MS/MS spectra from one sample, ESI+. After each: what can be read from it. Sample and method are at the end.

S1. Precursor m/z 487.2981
263.0475 1
319.1102 19 C17H20O4P+
375.1729 100 C21H28O4P+
431.2358 14 C25H36O4P+
-> Tentatively CC(C)(C)c1cc2c(c(C(C)(C)C)c1)OP(=O)(O)Oc1c(cc(C(C)(C)C)cc1C(C)(C)C)C2 (C29H43O4P, [M+H]+). Estimated probability 0.54. RT 365 s.
Structure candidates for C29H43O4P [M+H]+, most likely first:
  CC(C)(C)c1cc2c(c(C(C)(C)C)c1)OP(=O)(O)Oc1c(cc(C(C)(C)C)cc1C(C)(C)C)C2: 54%
  CC(C)(C)c1ccc2c(C(C)(C)C)c1Cc1c(C(C)(C)C)ccc(c1C(C)(C)C)OP(=O)(O)O2: 4%
  COP1(=O)Oc2c(cc(C(C)(C)C)cc2C(C)(C)C)-c2cc(C(C)(C)C)cc(C(C)(C)C)c2O1: 4%
  CC(C)(C)c1cc2c(c(C(C)(C)C)c1)Cc1c(cc(C(C)(C)C)cc1C(C)(C)C)OP(=O)(O)O2: 4%
  none of these: 34%

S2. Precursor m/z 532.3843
121.0650 33 C8H9O+
133.0863 100
165.0914 51 C10H13O2+
177.1125 29
233.1905 42 C16H25O+
277.2169 88 C18H29O2+
375.1729 77
403.2337 33 C20H35O8+
431.2359 64
487.2985 25
-> [M+NH4]+ of C28H50O8, probably CC(C)(C)CC(C)(C)c1ccc(OCCOCCOCCOCCOCCOCCOCCO)cc1. Estimated probability 0.73. RT 366 s.
Structure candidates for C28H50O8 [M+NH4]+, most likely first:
  CC(C)(C)CC(C)(C)c1ccc(OCCOCCOCCOCCOCCOCCOCCO)cc1: 73%
  none of these: 27%

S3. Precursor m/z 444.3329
121.0651 34 C8H9O+
133.0864 51
165.0915 50 C10H13O2+
177.1126 10
209.1179 24 C12H17O3+
227.1287 7 C12H19O4+
233.1907 19 C16H25O+
277.2170 33
315.1810 100 C16H27O6+
427.3065 10 C24H43O6+
-> [M+NH4]+ of C24H42O6, probably CC(C)(C)CC(C)(C)c1ccc(OCCOCCOCCOCCOCCO)cc1. Class: Benzene and substituted derivatives. Estimated probability 0.71. RT 368 s.
Structure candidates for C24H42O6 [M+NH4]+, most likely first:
  CC(C)(C)CC(C)(C)c1ccc(OCCOCCOCCOCCOCCO)cc1: 71%
  CCCCCC(C)(C)c1ccc(OCCOCCOCCOCCOCCO)cc1: 4%
  none of these: 25%

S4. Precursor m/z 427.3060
121.0651 100 C8H9O+
133.0864 64
147.0809 17 C10H11O+
165.0915 76 C10H13O2+
177.1126 8
209.1179 21 C12H17O3+
233.1907 43 C16H25O+
271.1546 5 C14H23O5+
277.2170 38 C18H29O2+
315.1810 25 C16H27O6+
-> Tentatively CC(C)(C)CC(C)(C)c1ccc(OCCOCCOCCOCCOCCO)cc1 (C24H42O6, [M+H]+). Class: Benzene and substituted derivatives. Estimated probability 0.69. RT 372 s.
Structure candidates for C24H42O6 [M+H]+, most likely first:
  CC(C)(C)CC(C)(C)c1ccc(OCCOCCOCCOCCOCCO)cc1: 69%
  CCCCCC(C)(C)c1ccc(OCCOCCOCCOCCOCCO)cc1: 4%
  none of these: 27%

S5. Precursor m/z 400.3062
121.0650 54 C8H9O+
133.0864 25
165.0914 54 C10H13O2+
177.1130 9
199.0735 13
209.1177 23 C12H17O3+
233.1902 6
271.1546 100 C14H23O5+
277.2169 14
311.2964 7 C20H39O2+
-> [M+NH4]+ of C22H38O5, probably Triton X-45(n=4), CC(C)(C)CC(C)(C)c1ccc(OCCOCCOCCOCCO)cc1. Estimated probability 0.73. RT 377 s.
Structure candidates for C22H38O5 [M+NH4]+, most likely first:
  Triton X-45(n=4), CC(C)(C)CC(C)(C)c1ccc(OCCOCCOCCOCCO)cc1: 73%
  CCCCCC(C)(C)c1ccc(OCCOCCOCCOCCO)cc1: 4%
  none of these: 23%

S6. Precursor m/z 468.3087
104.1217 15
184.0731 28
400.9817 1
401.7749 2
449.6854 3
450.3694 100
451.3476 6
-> The ion is C22H47NO7P+. A better scan would help confirm this. Much of the strong signal is not assigned to this ion. RT 382 s.

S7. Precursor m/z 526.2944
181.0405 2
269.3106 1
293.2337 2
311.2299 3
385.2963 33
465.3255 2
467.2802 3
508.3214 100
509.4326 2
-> Ion formula probably C30H36N7O2+. A better scan would help confirm this. Much of the strong signal is not assigned to this ion. RT 405 s.

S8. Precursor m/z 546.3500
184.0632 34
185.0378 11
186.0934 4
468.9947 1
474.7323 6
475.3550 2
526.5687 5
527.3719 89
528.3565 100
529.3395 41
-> Ion formula probably C28H51NO7P+. The selected precursor is its M+2 isotope peak. RT 407 s.

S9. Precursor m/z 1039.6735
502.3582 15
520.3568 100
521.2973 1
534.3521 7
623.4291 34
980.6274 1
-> Ion formula probably C52H101N2O14P2+. A better scan would help confirm this. Much of the strong signal is not assigned to this ion. RT 411 s.

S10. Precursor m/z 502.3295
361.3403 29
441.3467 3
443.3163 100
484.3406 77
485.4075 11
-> Ion formula probably C26H49NO6P+. A better scan would help confirm this. RT 414 s.

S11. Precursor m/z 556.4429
131.0707 2
133.0863 100 C6H13O3+
175.0973 1
177.1127 29 C8H17O4+
195.1235 1
221.1391 4
239.1498 2
283.1760 3
327.2022 5 C14H31O8+
371.2286 18 C16H35O9+
-> Tentatively Octaethylene glycol monododecyl ether, CCCCCCCCCCCCOCCOCCOCCOCCOCCOCCOCCOCCO or a related isomer (C28H58O9, [M+NH4]+). Class: Organooxygen compounds. Estimated probability 0.68. RT 419 s.
Structure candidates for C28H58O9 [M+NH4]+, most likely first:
  Octaethylene glycol monododecyl ether, CCCCCCCCCCCCOCCOCCOCCOCCOCCOCCOCCOCCO: 68%
  none of these: 32%

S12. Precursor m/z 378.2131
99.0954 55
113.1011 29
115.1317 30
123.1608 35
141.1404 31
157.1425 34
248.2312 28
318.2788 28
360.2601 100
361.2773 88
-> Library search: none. Formula: undetermined. RT 427 s.

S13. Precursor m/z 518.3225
104.1072 2
146.9823 100 C2H5NaO4P+
239.2378 1
257.2484 2
313.2750 71 C19H37O3+
335.2568 3
459.2500 98 C21H41NaO7P+
518.3237 21 C24H50NNaO7P+ (precursor)
-> A weak lead: LPC 16:0, C24H50NO7P, [M+Na]+. Estimated probability 0.64. RT 435 s.

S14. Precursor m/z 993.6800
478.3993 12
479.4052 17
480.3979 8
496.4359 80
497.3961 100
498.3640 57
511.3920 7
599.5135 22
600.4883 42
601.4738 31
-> Ion formula probably C48H101N2O14P2+. The selected precursor is its M+2 isotope peak. Estimated probability 0.77. RT 454 s.

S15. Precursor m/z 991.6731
478.3924 18
496.3791 100
497.0009 2
510.3913 8 C26H57NO6P+
599.4950 40
932.8660 1
-> The ion is C48H101N2O14P2+. A better scan would help confirm this. Estimated probability 0.97. RT 459 s.

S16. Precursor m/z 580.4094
97.0649 8 C6H9O+
99.0440 6 C5H7O2+
104.1069 21 C5H14NO+
115.0755 5 C6H11O2+
123.0807 5 C8H11O+
165.1281 7 C11H17O+
184.0739 100 C5H15NO4P+
355.2163 34
356.2235 9
562.3993 5 C28H57N3O6P+
-> Ion formula probably C28H59N3O7P+. A better scan would help confirm this. Estimated probability 0.72. RT 468 s.

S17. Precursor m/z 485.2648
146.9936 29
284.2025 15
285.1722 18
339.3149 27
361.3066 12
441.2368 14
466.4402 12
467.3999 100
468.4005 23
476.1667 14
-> The ion is C23H43NaO7P+. A better scan would help confirm this. RT 472 s.

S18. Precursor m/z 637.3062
147.1174 1
239.0478 1
295.1101 1
337.0248 7 C11H15O8P2+
393.0877 16 C15H23O8P2+
469.1189 4 C21H27O8P2+
525.1822 38 C25H35O8P2+
581.2444 100 C29H43O8P2+
637.3079 13 C33H51O8P2+ (precursor)
-> Ion formula probably C33H51O8P2+. Another ion of the same compound would help confirm this. Estimated probability 0.67. RT 473 s.

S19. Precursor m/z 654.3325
184.0737 56 C5H15NO4P+
313.1224 10 C22H17O2+
369.1833 48 C19H30O5P+
393.0865 9 C15H23O8P2+
525.1815 23 C25H35O8P2+
542.2084 18 C25H38NO8P2+
581.2436 100 C29H43O8P2+
598.2711 50 C29H46NO8P2+
637.3069 57 C33H51O8P2+
654.3337 45 C33H54NO8P2+ (precursor)
-> Ion formula probably C33H54NO8P2+. A better scan would help confirm this. Estimated probability 0.72. RT 474 s.

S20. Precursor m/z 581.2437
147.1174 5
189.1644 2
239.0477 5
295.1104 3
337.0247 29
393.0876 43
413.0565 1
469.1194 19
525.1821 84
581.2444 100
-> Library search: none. Formula: undetermined. Precursor loses C4H8 to 525.1821. Small ions: 147.1174 C11H15+. RT 477 s.

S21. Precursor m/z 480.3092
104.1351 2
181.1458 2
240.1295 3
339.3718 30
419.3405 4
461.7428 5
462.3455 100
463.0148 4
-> Ion formula probably C23H47NO7P+. A better scan would help confirm this. Much of the strong signal is not assigned to this ion. RT 478 s.

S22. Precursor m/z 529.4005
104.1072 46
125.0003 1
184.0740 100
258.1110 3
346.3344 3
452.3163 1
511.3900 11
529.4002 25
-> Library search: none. Ranked ion formulas (unconfirmed): C32H53N2O4+ (score 0.84, explains 89%); C25H58N2O7P+ (score 0.14, explains 100%). If right, neutral C32H52N2O4, [M+H]+. If C32H53N2O4+: peaks explained: 511.3900 C32H51N2O3+, 104.1072 C5H14NO+. Precursor loses H2O to 511.3900. RT 484 s.

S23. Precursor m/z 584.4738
131.0706 2
133.0863 100 C6H13O3+
177.1126 26 C8H17O4+
219.1751 6 C15H23O+
220.1783 4
221.1388 3
239.1497 2
283.1761 3
327.2020 4
371.2285 11 C16H35O9+
-> Ion formula probably C30H66NO9+. Class: Organooxygen compounds. Estimated probability 0.66. RT 493 s.
Structure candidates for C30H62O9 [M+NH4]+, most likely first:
  CCCCCCCCCCCCCCOCCOCCOCCOCCOCCOCCOCCOCCO: 47%
  none of these: 53%

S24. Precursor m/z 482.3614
104.1071 100 C5H14NO+
125.0002 4
184.0740 21 C5H15NO4P+
482.3617 60 C24H53NO6P+ (precursor)
-> Probably LPC O-16:0, C24H52NO6P, as [M+H]+. Estimated probability 0.84. RT 494 s.

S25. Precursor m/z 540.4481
131.0708 2
133.0864 100
177.1127 28
195.1233 3
221.1391 4
239.1497 6 C10H23O6+
283.1762 6 C12H27O7+
327.2023 30 C14H31O8+
-> Tentatively CCCCCCCCCCCCCCOCCOCCOCCOCCOCCOCCOCCO or a related isomer (C28H58O8, [M+NH4]+). Class: Organooxygen compounds. Estimated probability 0.51. RT 500 s.
Structure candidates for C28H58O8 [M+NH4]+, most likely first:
  CCCCCCCCCCCCCCOCCOCCOCCOCCOCCOCCOCCO: 51%
  CCCCCCCCCCCCC(C)OCCOCCOCCOCCOCCOCCOCCO (in silico): 3%
  none of these: 46%

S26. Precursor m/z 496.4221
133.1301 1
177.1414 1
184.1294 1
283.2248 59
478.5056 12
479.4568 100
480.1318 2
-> Ion formula probably C26H58NO7+. A better scan would help confirm this. Much of the strong signal is not assigned to this ion. RT 516 s.

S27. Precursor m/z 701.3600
189.0318 5 C7H10O4P+
241.0634 13 C11H14O4P+
245.0946 21 C11H18O4P+
297.1259 1
301.1574 3
315.1368 2
345.1473 2
371.1996 4
401.2100 100 C20H34O6P+
701.3605 8 C35H59O10P2+ (precursor)
-> Ion formula probably C35H59O10P2+. Estimated probability 0.75. RT 517 s.

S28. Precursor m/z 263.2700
95.0854 3
104.9924 14
109.1014 3
123.0808 3
132.1386 100 C7H18NO+
203.1068 3
217.1593 3
245.1182 4
245.1542 7
245.2269 7
-> Ion formula probably C14H35N2O2+. Estimated probability 0.74. RT 523 s.

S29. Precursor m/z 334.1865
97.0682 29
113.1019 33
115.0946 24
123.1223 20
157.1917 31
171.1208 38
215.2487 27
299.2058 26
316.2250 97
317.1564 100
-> The ion is C15H28NO7+. A better scan would help confirm this. Much of the strong signal is not assigned to this ion. RT 527 s.

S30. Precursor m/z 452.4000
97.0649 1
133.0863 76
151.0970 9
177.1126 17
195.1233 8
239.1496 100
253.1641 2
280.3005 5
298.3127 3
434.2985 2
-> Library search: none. Formula: undetermined. Small ions: 151.0970 C6H15O4+, 133.0863 C6H13O3+. Possible markers: 133.0863 (polyethylene glycol unit). RT 527 s.

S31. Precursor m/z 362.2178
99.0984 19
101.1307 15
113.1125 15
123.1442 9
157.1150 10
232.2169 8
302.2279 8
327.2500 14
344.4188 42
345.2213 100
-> The ion is C17H32NO7+. A better scan would help confirm this. Much of the strong signal is not assigned to this ion. RT 531 s.

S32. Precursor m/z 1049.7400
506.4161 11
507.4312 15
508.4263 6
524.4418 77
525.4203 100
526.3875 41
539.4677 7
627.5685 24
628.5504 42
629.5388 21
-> Ion formula probably C52H109N2O14P2+. The selected precursor is its M+2 isotope peak. RT 550 s.

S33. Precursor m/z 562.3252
95.0854 2
97.0647 2
104.1071 100 C5H14NO+
307.2636 2
447.2193 6
459.2196 2
503.2539 37 C23H45KO7P+
506.2935 5
543.4788 3
562.3244 12 C26H54KNO7P+ (precursor)
-> A weak lead: LPC 18:0, C26H54NO7P, [M+K]+. Estimated probability 0.69. RT 552 s.

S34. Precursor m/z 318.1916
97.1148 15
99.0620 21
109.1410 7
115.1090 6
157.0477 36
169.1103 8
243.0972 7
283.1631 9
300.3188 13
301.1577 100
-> The ion is C15H28NO6+. A better scan would help confirm this. Much of the strong signal is not assigned to this ion. RT 565 s.

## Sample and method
Organism or sample type: Homo sapiens
MS platform: LTQ Velos ETD
Method: LC-MS/MS lipidomics, positive mode
Material: blood plasma
Title: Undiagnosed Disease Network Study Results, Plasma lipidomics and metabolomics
